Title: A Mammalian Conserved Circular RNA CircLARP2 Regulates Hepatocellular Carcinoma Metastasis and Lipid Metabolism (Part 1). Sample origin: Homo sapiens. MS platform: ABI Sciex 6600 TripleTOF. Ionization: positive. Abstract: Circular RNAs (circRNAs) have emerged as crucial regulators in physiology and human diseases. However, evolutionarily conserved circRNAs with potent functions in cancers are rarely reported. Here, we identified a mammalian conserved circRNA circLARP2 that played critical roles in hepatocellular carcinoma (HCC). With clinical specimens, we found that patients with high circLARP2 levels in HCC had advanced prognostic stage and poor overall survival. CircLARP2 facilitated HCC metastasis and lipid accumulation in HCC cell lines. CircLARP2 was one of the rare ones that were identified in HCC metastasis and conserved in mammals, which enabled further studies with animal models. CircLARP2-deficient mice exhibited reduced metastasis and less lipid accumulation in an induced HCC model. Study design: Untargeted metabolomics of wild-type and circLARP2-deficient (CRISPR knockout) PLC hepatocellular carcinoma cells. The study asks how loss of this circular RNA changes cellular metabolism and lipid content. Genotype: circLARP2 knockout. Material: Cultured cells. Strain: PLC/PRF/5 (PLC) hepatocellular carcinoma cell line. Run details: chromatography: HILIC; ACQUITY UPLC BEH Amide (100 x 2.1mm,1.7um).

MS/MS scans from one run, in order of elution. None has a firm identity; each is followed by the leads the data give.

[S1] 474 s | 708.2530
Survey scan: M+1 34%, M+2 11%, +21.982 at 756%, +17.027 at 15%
136.076 6 C8H10NO+
138.055 6 C7H8NO2+
163.053 19 C13H7+
163.067 6
168.063 13
186.076 19 C8H12NO4+
204.088 100
222.095 68
325.112 13 C12H21O10+
366.146 31 C25H20NO2+
384.158 69 C25H22NO3+
416.200 6
528.183 31
528.206 13 C24H34NO12+
528.225 6 C21H38NO14+
529.221 6
546.161 6
546.200 19 C20H36NO16+
546.226 6
610.311 6
690.233 13
690.263 31
690.277 6
Best ion formula, uncertain: C26H46NO21+. Another ion of the same compound would help confirm this.

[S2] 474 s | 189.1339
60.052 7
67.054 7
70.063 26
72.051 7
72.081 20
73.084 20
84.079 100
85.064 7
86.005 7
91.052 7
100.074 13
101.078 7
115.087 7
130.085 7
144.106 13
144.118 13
Composition C7H17N4O2+; not identified further. Some main peaks are unassigned, so the spectrum may be mixed. The spectrum may be mixed.

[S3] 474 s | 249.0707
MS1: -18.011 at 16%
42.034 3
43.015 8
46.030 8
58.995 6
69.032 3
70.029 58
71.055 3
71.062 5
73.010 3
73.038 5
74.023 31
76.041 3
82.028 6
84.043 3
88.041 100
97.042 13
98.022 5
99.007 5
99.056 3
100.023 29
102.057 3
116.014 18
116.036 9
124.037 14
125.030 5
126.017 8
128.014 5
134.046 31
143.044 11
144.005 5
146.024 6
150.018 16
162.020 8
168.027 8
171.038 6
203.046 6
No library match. Formula: undetermined. By mass alone: 171.038 C6H7N2O4+, 143.044 C5H7N2O3+, 74.023 C2H4NO2+, 70.029 C3H4NO+.

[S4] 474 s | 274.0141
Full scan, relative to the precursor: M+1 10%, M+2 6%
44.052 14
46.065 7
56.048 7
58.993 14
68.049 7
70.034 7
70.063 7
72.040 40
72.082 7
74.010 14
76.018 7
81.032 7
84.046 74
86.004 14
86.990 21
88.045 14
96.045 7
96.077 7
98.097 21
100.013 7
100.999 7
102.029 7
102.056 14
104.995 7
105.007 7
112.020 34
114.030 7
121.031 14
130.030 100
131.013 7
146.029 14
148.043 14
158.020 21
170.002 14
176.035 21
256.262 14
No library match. Formula: undetermined. By mass alone: 96.045 C5H6NO+, 68.049 C4H6N+, 46.065 C2H8N+.

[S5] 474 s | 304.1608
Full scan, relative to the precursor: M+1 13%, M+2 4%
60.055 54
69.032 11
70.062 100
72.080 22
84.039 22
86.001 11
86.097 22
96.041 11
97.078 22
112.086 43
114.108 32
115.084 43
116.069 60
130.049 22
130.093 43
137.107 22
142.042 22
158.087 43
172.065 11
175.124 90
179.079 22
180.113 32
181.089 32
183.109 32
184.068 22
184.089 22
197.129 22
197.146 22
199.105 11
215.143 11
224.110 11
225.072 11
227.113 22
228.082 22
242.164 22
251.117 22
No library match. Formula: undetermined. By mass alone: 137.107 C8H13N2+, 130.049 C5H8NO3+, 86.097 C5H12N+, 72.080 C4H10N+. Often a marker: 86.097 (leucine or isoleucine immonium); isomers are possible.

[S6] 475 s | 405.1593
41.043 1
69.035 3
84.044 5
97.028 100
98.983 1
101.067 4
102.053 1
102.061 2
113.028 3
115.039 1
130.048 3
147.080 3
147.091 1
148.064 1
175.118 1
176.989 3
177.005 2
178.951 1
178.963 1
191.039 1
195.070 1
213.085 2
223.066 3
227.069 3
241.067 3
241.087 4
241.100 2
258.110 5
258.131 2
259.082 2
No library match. Candidate ion formulas, none certain: C19H25N4O4S+ (score 0.11, explains 88%). By mass alone: 84.044 C4H6NO+. The spectrum may be mixed.

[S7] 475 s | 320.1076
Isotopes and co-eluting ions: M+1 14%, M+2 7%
46.031 4
70.034 8
72.081 8 C4H10N+
74.022 8
76.035 8
84.046 25
88.041 20
95.059 4 C5H7N2+
96.041 4
99.044 4 C5H7O2+
99.056 4 C4H7N2O+
110.027 16
113.038 4 C9H5+
116.025 4
116.037 16
124.028 4
127.051 12 C5H7N2O2+
130.051 32 C5H8NO3+
131.050 8 C9H7O+
134.047 100
141.069 8
142.047 12
145.051 4
145.061 8 C5H9N2O3+
156.028 16 C6H6NO4+
169.059 4 C7H9N2O3+
170.044 4 C7H8NO4+
173.049 12
173.057 20 C6H9N2O4+
181.070 8 C6H13O6+
187.060 4 C8H11O5+
187.070 8 C7H11N2O4+
187.082 4
191.060 16
200.044 4 C10H6N3O2+
257.066 8
Best ion formula, uncertain: C11H18N3O8+.
Possible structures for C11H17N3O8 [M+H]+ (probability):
Ala-Asp-Asp, CC(N)C(=O)NC(CC(=O)O)C(=O)NC(CC(=O)O)C(=O)O: 0.06
Asp-Gly-Glu, NC(CC(=O)O)C(=O)NCC(=O)NC(CCC(=O)O)C(=O)O: 0.06
NC(CCC(=O)NCC(=O)NC(CC(=O)O)C(=O)O)C(=O)O (in silico): 0.06
Asp-Ala-Asp, CC(NC(=O)C(N)CC(=O)O)C(=O)NC(CC(=O)O)C(=O)O: 0.06
none of these: 0.76

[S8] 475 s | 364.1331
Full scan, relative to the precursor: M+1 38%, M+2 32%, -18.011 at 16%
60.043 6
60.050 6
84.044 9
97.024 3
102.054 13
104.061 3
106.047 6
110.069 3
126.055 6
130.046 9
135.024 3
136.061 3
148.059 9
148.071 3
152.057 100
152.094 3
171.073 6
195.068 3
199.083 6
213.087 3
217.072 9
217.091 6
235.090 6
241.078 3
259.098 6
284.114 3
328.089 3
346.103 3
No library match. Formula: undetermined. By mass alone: 102.054 C4H8NO2+, 84.044 C4H6NO+.

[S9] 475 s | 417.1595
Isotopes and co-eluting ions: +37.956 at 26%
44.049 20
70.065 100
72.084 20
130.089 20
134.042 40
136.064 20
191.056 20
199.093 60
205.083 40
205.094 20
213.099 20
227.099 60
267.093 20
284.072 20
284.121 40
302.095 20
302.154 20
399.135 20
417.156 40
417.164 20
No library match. Formula: undetermined. By mass alone: 70.065 C4H8N+, 44.049 C2H6N+. Often a marker: 70.065 (proline immonium); isomers are possible.

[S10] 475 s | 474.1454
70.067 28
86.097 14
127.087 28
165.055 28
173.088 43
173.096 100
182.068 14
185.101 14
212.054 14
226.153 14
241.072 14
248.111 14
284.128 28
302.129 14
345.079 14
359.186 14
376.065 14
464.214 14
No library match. Formula: undetermined. By mass alone: 127.087 C6H11N2O+, 86.097 C5H12N+. The spectrum may be mixed.

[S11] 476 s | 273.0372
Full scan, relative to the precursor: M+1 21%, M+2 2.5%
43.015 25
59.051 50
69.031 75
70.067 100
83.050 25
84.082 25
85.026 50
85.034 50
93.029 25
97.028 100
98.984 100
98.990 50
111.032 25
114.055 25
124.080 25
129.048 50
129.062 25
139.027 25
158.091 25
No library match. Formula: undetermined. By mass alone: 114.055 C5H8NO2+, 83.050 C5H7O+.

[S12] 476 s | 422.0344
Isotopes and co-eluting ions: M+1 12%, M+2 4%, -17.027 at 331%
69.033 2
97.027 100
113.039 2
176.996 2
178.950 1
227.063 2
[M+NH4]+ of C9H14N2O12P2, probably Uridine 5'-diphosphate, O=c1ccn(C2OC(COP(=O)(O)OP(=O)(O)O)C(O)C2O)c(=O)[nH]1. Likely class: Pyrimidine nucleotides.
Possible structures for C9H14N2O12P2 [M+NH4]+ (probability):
Uridine 5'-diphosphate, O=c1ccn(C2OC(COP(=O)(O)OP(=O)(O)O)C(O)C2O)c(=O)[nH]1: 0.88
none of these: 0.12

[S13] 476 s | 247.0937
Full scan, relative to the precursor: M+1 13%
41.040 1
56.046 1
56.053 3
57.037 1
67.033 1
70.063 1
83.036 3
84.044 7 C4H6NO+
84.081 4
85.082 1
92.027 1
94.034 1
94.068 3
112.038 5 C5H6NO2+
116.074 1
119.038 3
121.051 3
124.089 5
134.056 1
136.063 100
136.090 3
147.067 1
148.071 21
149.068 3
157.062 1
162.077 1
164.060 1
173.070 1
174.075 3
176.046 1
176.059 3
190.071 4
190.084 5
202.070 4
230.073 5
230.092 4
Best ion formula, uncertain: C10H11N6O2+.

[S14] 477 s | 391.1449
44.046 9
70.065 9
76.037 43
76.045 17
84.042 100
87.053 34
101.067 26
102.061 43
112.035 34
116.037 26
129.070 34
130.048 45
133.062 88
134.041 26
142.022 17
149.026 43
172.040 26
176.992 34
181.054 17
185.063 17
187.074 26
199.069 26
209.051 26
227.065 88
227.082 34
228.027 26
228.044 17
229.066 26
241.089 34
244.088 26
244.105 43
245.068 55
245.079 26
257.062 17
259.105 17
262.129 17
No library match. Formula: undetermined. Neutral losses: C5H8O4 to 259.105. By mass alone: 129.070 C10H9+, 70.065 C4H8N+.

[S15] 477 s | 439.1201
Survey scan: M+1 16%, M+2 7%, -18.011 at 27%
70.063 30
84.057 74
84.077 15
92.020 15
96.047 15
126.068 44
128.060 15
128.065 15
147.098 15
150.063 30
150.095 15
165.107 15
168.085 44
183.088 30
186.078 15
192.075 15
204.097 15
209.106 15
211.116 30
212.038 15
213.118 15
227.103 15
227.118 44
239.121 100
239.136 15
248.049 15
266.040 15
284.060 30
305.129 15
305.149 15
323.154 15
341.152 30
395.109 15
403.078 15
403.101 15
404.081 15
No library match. Candidate ion formulas, none certain: C16H27N2O8S2+ (score 0.14, explains 88%). Neutral losses: H2O + NH3 to 404.081, 2 H2O to 403.101.
